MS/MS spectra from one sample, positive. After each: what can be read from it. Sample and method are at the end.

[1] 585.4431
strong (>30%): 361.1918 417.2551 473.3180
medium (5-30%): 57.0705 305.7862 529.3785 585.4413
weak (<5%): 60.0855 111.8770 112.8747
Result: Ranked ion formulas (unconfirmed): C39H57N2O2+ (score 0.11, explains 68%). Observed at 472 s.

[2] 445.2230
strong (>30%): 202.9621 [C4H4NaO6S+] 220.9726 [C4H6NaO7S+]
medium (5-30%): 57.0705 [C4H9+] 71.0861 [C5H11+] 218.2771
weak (<5%): 220.9482 235.1299 333.1002
Result: Likely Docusate, CCCCC(CC)COC(=O)CC(C(=O)OCC(CC)CCCC)S(=O)(=O)O (C20H38O7S, [M+Na]+). Observed at 462 s.
Candidates for C20H38O7S [M+Na]+, with the chance of each: Docusate, CCCCC(CC)COC(=O)CC(C(=O)OCC(CC)CCCC)S(=O)(=O)O: 0.89 | something else: 0.11

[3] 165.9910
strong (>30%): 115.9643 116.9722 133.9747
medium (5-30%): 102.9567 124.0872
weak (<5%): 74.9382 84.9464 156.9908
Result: Reads as inorganic or metal-containing ion. Observed at 482 s.

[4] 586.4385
strong (>30%): 362.1874 418.2501 474.3128 [C28H45NO3P+]
medium (5-30%): 57.0706 [C4H9+] 250.0618 306.1250 [C16H21NO3P+] 530.3754 [C32H53NO3P+ (C4H8 lost)]
Result: Ion C36H61NO3P+, likely [M+H]+ of C36H60NO3P; structure open. Observed at 454 s.
Candidates for C36H60NO3P [M+H]+, with the chance of each: CCCCN(CCCC)P(=O)(Oc1ccc(C(C)(C)C)cc1C(C)(C)C)Oc1ccc(C(C)(C)C)cc1C(C)(C)C (in silico): 0.11 | CC(C)(C)c1cc(C(C)(C)C)c(OP(N)(=O)Oc2c(C(C)(C)C)cc(C(C)(C)C)cc2C(C)(C)C)c(C(C)(C)C)c1 (in silico): 0.03 | something else: 0.86

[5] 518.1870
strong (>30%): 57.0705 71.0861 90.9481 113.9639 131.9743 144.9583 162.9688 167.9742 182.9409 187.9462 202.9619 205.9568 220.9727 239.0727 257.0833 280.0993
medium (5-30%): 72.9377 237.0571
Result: Likely iron adduct ion: FeC16H38N4O11+. Observed at 493 s.

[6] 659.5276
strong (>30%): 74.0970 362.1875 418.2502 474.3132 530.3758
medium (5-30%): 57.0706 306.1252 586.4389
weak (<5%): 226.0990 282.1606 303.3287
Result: Fragments with one fitting formula: 74.0970 C4H12N+. Ranked ion formulas (unconfirmed): C40H72N2O3P+ (score 0.18, explains 81%). Observed at 454 s.

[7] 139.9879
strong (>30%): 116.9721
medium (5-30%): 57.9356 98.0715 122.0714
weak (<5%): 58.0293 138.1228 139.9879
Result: Unassigned. Observed at 469 s.

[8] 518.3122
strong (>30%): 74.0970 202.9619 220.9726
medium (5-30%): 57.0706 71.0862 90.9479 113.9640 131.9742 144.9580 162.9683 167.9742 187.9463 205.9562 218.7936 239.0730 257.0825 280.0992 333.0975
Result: Fragments with one fitting formula: 74.0970 C4H12N+, 71.0862 C5H11+. Observed at 490 s.

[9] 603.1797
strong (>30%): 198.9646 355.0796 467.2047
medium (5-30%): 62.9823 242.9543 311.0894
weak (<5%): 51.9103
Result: Ranked ion formulas (unconfirmed): C21H36N2O16P+ (score 0.25, explains 76%). Observed at 489 s.

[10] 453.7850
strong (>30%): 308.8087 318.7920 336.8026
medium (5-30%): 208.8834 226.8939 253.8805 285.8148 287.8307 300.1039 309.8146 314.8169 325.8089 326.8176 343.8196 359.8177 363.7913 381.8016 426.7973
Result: Reads as inorganic or metal-containing ion. Observed at 486 s.

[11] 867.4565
strong (>30%): 202.9619 220.9727
medium (5-30%): 71.0861 [C5H11+] 218.2041 218.2245 218.2469 303.3329 333.0971
weak (<5%): 218.2793 224.0793 252.2612 315.0854 404.7726 479.9614
Result: Best ion formula, uncertain: C40H76NaO14S2+. Observed at 479 s.
Candidates for C20H38O7S [2M+Na]+, with the chance of each: Docusate, CCCCC(CC)COC(=O)CC(C(=O)OCC(CC)CCCC)S(=O)(=O)O: 0.30 | something else: 0.70

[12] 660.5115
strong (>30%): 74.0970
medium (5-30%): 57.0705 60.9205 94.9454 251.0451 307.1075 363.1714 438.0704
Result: Fragments with one fitting formula: 74.0970 C4H12N+, 57.0705 C4H9+. Observed at 467 s.

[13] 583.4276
strong (>30%): 415.2399 [C25H36O3P+] 471.3022 [C29H44O3P+]
medium (5-30%): 57.0706 [C4H9+] 359.1768 [C21H28O3P+] 527.3641
weak (<5%): 69.0706 [C5H9+] 289.1005 471.3826 583.4299 [C37H60O3P+ precursor]
Result: Ion C37H60O3P+, likely [M+H]+ of C37H59O3P; structure open. Observed at 457 s.
Candidates for C37H59O3P [M+H]+, with the chance of each: CCCCC(CC)COP1Oc2c(cc(C(C)(C)C)cc2C(C)(C)C)Cc2cc(C(C)(C)C)cc(C(C)(C)C)c2O1: 0.18 | CCCCCCCCOP1Oc2c(cc(C(C)(C)C)cc2C(C)(C)C)Cc2cc(C(C)(C)C)cc(C(C)(C)C)c2O1: 0.11 | CCCCCCCCOc1c(C(C)(C)C)cc(C(C)(C)C)c2c1Cc1cc(C(C)(C)C)cc(C(C)(C)C)c1OPO2: 0.03 | something else: 0.68

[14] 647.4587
strong (>30%): 479.2702 535.3333 [C34H48O3P+] 591.3968 [C38H56O3P+ (C4H8 lost)]
medium (5-30%): 57.0705 [C4H9+] 367.1445 403.2385 423.2083 [C26H32O3P+]
weak (<5%): 303.3336 347.1767 647.4540 [C42H64O3P+ precursor]
Result: Likely Irgafos 168, CC(C)(C)c1ccc(OP(Oc2ccc(C(C)(C)C)cc2C(C)(C)C)Oc2ccc(C(C)(C)C)cc2C(C)(C)C)c(C(C)(C)C)c1 (C42H63O3P, [M+H]+). Observed at 459 s.
Candidates for C42H63O3P [M+H]+, with the chance of each: Irgafos 168, CC(C)(C)c1ccc(OP(Oc2ccc(C(C)(C)C)cc2C(C)(C)C)Oc2ccc(C(C)(C)C)cc2C(C)(C)C)c(C(C)(C)C)c1: 0.80 | something else: 0.20

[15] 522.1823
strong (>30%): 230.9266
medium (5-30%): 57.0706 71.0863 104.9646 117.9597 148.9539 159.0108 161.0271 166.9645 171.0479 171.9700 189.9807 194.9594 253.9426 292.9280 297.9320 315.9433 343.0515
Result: Ranked ion formulas (unconfirmed): C22H36NO9S2+ (score 0.63, explains 82%). If C22H36NO9S2+: main product ions: 343.0515 C11H19O8S2+, 297.9320 C6H4NO9S2+, 253.9426 C5H4NO7S2+, 230.9266 C3H3O8S2+, 194.9594 C4H3O7S+, 189.9807 C5H4NO5S+, 171.0479 C8H11O2S+, 166.9645 C3H3O6S+, 161.0271 C6H9O3S+, 159.0108 C6H7O3S+, 148.9539 C3HO5S+, 104.9646 C2HO3S+, 71.0863 C5H11+, 57.0706 C4H9+. Observed at 493 s.

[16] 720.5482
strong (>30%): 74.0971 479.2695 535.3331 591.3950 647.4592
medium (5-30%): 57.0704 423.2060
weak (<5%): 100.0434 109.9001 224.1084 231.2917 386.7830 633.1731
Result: Fragments with one fitting formula: 74.0971 C4H12N+, 57.0704 C4H9+. Observed at 458 s.

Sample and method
Organisms in the study include: Botrytis cinerea, Bacillus subtilis
MS platform: Q Exactive HF
Study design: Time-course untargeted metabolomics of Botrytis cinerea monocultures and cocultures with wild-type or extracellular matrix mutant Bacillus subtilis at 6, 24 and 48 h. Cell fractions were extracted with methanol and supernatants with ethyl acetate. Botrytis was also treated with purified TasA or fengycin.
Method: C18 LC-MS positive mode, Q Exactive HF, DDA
Dataset: Botrytis-Bacillus - Interaction
MassIVE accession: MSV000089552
